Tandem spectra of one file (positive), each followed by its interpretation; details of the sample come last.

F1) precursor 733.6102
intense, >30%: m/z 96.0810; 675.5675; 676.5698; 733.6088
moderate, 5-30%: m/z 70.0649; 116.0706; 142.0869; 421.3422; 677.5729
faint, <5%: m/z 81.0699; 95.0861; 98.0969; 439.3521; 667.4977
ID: Small ions: 142.0869 C7H12NO2+, 116.0706 C5H10NO2+, 96.0810 C6H10N+, 70.0649 C4H8N+. Often a marker: 70.0649 (proline immonium); isomers are possible. No confident formula. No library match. Retention time: 24.0 min.

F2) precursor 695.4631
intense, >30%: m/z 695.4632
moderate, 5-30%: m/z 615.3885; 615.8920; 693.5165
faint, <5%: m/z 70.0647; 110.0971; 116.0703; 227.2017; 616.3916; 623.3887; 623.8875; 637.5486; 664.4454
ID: Small ions: 116.0703 C5H10NO2+, 110.0971 C7H12N+, 70.0647 C4H8N+. Often a marker: 70.0647 (proline immonium); isomers are possible. No confident formula. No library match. Retention time: 23.9 min.

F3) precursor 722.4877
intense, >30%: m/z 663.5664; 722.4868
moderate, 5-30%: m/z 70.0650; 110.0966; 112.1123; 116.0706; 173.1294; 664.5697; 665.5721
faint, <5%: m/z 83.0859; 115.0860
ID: Small ions: 116.0706 C5H10NO2+, 115.0860 C5H11N2O+, 112.1123 C7H14N+, 110.0966 C7H12N+, 83.0859 C6H11+, 70.0650 C4H8N+. Often a marker: 70.0650 (proline immonium); isomers are possible. No confident formula. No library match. Retention time: 24.3 min.

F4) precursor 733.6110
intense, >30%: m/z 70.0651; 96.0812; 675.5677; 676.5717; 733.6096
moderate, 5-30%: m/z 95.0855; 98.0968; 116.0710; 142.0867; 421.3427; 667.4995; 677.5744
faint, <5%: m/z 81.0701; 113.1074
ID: Small ions: 142.0867 C7H12NO2+, 116.0710 C5H10NO2+, 98.0968 C6H12N+, 96.0812 C6H10N+, 95.0855 C7H11+, 70.0651 C4H8N+. Often a marker: 70.0651 (proline immonium); isomers are possible. Candidate ion formulas, none certain: C44H81N2O6+ (94% of fragment height). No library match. Retention time: 24.0 min.

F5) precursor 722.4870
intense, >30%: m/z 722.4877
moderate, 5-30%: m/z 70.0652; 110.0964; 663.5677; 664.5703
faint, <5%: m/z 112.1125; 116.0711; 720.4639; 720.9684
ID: Small ions: 116.0711 C5H10NO2+, 112.1125 C7H14N+, 110.0964 C7H12N+, 70.0652 C4H8N+. Often a marker: 70.0652 (proline immonium); isomers are possible. No confident formula. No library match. Retention time: 24.3 min.

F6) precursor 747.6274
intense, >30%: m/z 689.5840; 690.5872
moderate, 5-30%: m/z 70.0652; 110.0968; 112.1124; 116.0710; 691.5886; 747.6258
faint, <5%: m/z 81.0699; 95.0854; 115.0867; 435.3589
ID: Small ions: 116.0710 C5H10NO2+, 112.1124 C7H14N+, 110.0968 C7H12N+, 70.0652 C4H8N+. Often a marker: 70.0652 (proline immonium); isomers are possible. Candidate ion formulas, none certain: C45H83N2O6+ (95% of fragment height). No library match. Retention time: 24.0 min.

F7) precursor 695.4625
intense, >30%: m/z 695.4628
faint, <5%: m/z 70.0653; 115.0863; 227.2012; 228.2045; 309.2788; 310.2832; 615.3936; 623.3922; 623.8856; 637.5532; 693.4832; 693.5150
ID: Small ions: 115.0863 C5H11N2O+, 70.0653 C4H8N+. Often a marker: 70.0653 (proline immonium); isomers are possible. No confident formula. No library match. Retention time: 24.0 min.

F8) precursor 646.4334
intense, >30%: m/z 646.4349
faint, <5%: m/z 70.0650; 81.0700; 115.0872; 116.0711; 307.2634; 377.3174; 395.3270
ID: Small ions: 116.0711 C5H10NO2+, 115.0872 C5H11N2O+, 81.0700 C6H9+, 70.0650 C4H8N+. Often a marker: 70.0650 (proline immonium); isomers are possible. No confident formula. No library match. Retention time: 23.9 min.

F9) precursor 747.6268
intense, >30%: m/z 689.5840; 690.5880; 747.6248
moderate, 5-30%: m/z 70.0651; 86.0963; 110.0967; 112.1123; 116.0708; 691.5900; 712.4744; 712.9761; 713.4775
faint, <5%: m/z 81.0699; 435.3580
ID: Small ions: 116.0708 C5H10NO2+, 112.1123 C7H14N+, 110.0967 C7H12N+, 86.0963 C5H12N+, 70.0651 C4H8N+. Often a marker: 70.0651 (proline immonium); isomers are possible. Candidate ion formulas, none certain: C45H83N2O6+ (84% of fragment height). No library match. Retention time: 24.1 min.

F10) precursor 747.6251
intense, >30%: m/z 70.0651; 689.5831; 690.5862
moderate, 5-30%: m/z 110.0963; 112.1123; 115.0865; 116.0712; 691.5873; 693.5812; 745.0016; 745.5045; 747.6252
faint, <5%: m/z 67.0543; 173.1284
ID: Small ions: 116.0712 C5H10NO2+, 115.0865 C5H11N2O+, 112.1123 C7H14N+, 110.0963 C7H12N+, 70.0651 C4H8N+. Often a marker: 70.0651 (proline immonium); isomers are possible. No confident formula. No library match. Retention time: 23.9 min.

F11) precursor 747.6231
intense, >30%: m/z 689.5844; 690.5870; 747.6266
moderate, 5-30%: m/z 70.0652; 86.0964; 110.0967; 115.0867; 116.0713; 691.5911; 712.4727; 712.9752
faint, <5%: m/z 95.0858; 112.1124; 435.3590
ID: Small ions: 116.0713 C5H10NO2+, 115.0867 C5H11N2O+, 110.0967 C7H12N+, 86.0964 C5H12N+, 70.0652 C4H8N+. Often a marker: 70.0652 (proline immonium); isomers are possible. No confident formula. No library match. Retention time: 24.2 min.

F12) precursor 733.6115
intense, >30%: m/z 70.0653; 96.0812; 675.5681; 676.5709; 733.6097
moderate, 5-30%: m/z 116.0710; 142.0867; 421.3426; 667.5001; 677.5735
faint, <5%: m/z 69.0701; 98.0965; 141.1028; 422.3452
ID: Small ions: 142.0867 C7H12NO2+, 116.0710 C5H10NO2+, 96.0812 C6H10N+, 70.0653 C4H8N+. Often a marker: 70.0653 (proline immonium); isomers are possible. No confident formula. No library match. Retention time: 24.1 min.

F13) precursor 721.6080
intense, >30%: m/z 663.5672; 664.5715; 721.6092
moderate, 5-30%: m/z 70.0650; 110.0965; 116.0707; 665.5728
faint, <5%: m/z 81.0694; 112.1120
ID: Small ions: 116.0707 C5H10NO2+, 110.0965 C7H12N+, 70.0650 C4H8N+. Often a marker: 70.0650 (proline immonium); isomers are possible. No confident formula. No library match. Retention time: 24.4 min.

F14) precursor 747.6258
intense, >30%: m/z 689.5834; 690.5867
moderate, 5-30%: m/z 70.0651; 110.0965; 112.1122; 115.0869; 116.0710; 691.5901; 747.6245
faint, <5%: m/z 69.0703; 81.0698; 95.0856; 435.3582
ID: Small ions: 116.0710 C5H10NO2+, 115.0869 C5H11N2O+, 112.1122 C7H14N+, 110.0965 C7H12N+, 70.0651 C4H8N+. Often a marker: 70.0651 (proline immonium); isomers are possible. No confident formula. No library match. Retention time: 24.0 min.

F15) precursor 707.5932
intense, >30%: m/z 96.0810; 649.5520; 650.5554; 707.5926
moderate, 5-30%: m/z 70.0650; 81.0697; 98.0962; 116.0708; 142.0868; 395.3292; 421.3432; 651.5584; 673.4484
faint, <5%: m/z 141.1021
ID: Small ions: 142.0868 C7H12NO2+, 116.0708 C5H10NO2+, 98.0962 C6H12N+, 96.0810 C6H10N+, 81.0697 C6H9+, 70.0650 C4H8N+. Often a marker: 70.0650 (proline immonium); isomers are possible. No confident formula. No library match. Retention time: 23.9 min.

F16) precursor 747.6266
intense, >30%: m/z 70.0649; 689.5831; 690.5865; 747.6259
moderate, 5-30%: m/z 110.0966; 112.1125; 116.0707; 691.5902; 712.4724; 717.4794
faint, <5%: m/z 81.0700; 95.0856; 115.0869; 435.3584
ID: Small ions: 116.0707 C5H10NO2+, 112.1125 C7H14N+, 110.0966 C7H12N+, 70.0649 C4H8N+. Often a marker: 70.0649 (proline immonium); isomers are possible. No confident formula. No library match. Retention time: 24.1 min.

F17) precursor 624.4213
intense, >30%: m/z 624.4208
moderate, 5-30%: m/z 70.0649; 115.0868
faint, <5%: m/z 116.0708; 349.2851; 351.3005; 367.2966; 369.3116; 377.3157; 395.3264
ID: Small ions: 116.0708 C5H10NO2+, 115.0868 C5H11N2O+, 70.0649 C4H8N+. Often a marker: 70.0649 (proline immonium); isomers are possible. Candidate ion formulas, none certain: C33H58N3O8+ (100% of fragment height). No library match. Retention time: 23.8 min.

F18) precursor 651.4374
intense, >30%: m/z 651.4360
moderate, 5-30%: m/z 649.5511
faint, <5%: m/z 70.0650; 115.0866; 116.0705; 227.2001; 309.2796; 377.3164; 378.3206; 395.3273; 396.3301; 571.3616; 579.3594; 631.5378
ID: Small ions: 116.0705 C5H10NO2+, 115.0866 C5H11N2O+, 70.0650 C4H8N+. Often a marker: 70.0650 (proline immonium); isomers are possible. No confident formula. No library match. Retention time: 23.8 min.

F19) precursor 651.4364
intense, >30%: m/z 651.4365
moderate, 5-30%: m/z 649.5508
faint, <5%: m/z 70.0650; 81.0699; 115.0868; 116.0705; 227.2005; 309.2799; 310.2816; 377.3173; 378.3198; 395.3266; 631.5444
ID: Small ions: 116.0705 C5H10NO2+, 115.0868 C5H11N2O+, 81.0699 C6H9+, 70.0650 C4H8N+. Often a marker: 70.0650 (proline immonium); isomers are possible. No confident formula. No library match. Retention time: 23.8 min.

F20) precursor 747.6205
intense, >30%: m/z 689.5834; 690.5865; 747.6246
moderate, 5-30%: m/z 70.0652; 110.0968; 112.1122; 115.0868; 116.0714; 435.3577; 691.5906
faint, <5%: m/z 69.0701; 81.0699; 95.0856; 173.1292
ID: Small ions: 116.0714 C5H10NO2+, 115.0868 C5H11N2O+, 112.1122 C7H14N+, 110.0968 C7H12N+, 70.0652 C4H8N+. Often a marker: 70.0652 (proline immonium); isomers are possible. No confident formula. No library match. Retention time: 24.2 min.

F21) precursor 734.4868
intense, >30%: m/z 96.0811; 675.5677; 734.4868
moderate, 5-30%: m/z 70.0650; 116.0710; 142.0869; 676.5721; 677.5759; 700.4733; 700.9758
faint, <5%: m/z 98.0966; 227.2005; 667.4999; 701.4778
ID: Small ions: 142.0869 C7H12NO2+, 116.0710 C5H10NO2+, 98.0966 C6H12N+, 96.0811 C6H10N+, 70.0650 C4H8N+. Often a marker: 70.0650 (proline immonium); isomers are possible. No confident formula. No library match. Retention time: 24.2 min.

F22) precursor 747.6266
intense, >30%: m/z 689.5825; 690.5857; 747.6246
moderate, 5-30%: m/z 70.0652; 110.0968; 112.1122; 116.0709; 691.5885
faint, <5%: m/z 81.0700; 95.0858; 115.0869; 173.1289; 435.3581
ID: Small ions: 116.0709 C5H10NO2+, 112.1122 C7H14N+, 110.0968 C7H12N+, 70.0652 C4H8N+. Often a marker: 70.0652 (proline immonium); isomers are possible. No confident formula. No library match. Retention time: 24.3 min.

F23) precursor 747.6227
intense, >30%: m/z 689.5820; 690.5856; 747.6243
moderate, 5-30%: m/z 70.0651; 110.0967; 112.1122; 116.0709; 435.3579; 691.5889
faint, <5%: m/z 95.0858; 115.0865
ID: Small ions: 116.0709 C5H10NO2+, 112.1122 C7H14N+, 110.0967 C7H12N+, 70.0651 C4H8N+. Often a marker: 70.0651 (proline immonium); isomers are possible. No confident formula. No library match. Retention time: 24.2 min.

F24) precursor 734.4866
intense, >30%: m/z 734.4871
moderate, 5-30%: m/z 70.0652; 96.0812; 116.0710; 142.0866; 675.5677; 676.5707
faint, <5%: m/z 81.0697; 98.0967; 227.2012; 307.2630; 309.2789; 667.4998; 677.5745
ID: Small ions: 142.0866 C7H12NO2+, 116.0710 C5H10NO2+, 98.0967 C6H12N+, 96.0812 C6H10N+, 81.0697 C6H9+, 70.0652 C4H8N+. Often a marker: 70.0652 (proline immonium); isomers are possible. No confident formula. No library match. Retention time: 24.2 min.

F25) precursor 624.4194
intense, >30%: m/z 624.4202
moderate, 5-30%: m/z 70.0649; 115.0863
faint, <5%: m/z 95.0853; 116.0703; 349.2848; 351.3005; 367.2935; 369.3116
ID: Small ions: 116.0703 C5H10NO2+, 115.0863 C5H11N2O+, 95.0853 C7H11+, 70.0649 C4H8N+. Often a marker: 70.0649 (proline immonium); isomers are possible. No confident formula. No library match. Retention time: 23.8 min.

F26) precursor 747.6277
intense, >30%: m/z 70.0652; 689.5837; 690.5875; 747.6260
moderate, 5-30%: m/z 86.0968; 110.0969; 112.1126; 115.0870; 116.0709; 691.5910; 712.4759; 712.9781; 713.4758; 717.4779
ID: Small ions: 116.0709 C5H10NO2+, 115.0870 C5H11N2O+, 112.1126 C7H14N+, 110.0969 C7H12N+, 86.0968 C5H12N+, 70.0652 C4H8N+. Often a marker: 70.0652 (proline immonium); isomers are possible. No confident formula. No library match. Retention time: 24.1 min.

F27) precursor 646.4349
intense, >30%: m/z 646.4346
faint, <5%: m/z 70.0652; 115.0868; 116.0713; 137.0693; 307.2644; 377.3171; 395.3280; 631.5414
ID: Small ions: 116.0713 C5H10NO2+, 115.0868 C5H11N2O+, 70.0652 C4H8N+. Often a marker: 70.0652 (proline immonium); isomers are possible. No confident formula. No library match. Retention time: 23.9 min.

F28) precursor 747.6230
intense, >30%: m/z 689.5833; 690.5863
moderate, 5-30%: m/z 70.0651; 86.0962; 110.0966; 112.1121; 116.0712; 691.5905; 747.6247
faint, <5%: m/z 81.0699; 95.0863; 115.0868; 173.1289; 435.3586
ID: Small ions: 116.0712 C5H10NO2+, 112.1121 C7H14N+, 110.0966 C7H12N+, 86.0962 C5H12N+, 70.0651 C4H8N+. Often a marker: 70.0651 (proline immonium); isomers are possible. No confident formula. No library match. Retention time: 24.2 min.

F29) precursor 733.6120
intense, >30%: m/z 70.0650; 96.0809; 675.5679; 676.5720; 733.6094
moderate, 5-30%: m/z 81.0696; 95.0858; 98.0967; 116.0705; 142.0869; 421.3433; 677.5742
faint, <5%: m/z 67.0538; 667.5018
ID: Small ions: 142.0869 C7H12NO2+, 116.0705 C5H10NO2+, 98.0967 C6H12N+, 96.0809 C6H10N+, 95.0858 C7H11+, 81.0696 C6H9+, 70.0650 C4H8N+. Often a marker: 70.0650 (proline immonium); isomers are possible. Candidate ion formulas, none certain: C44H81N2O6+ (95% of fragment height). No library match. Retention time: 24.1 min.

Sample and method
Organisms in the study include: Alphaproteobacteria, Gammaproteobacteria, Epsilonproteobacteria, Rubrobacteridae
MS platform: maXis
Sample: material: bacterial cells; method: C18 reversed phase, positive ESI, maXis QToF; extract: acetone extract of biomass
Dataset: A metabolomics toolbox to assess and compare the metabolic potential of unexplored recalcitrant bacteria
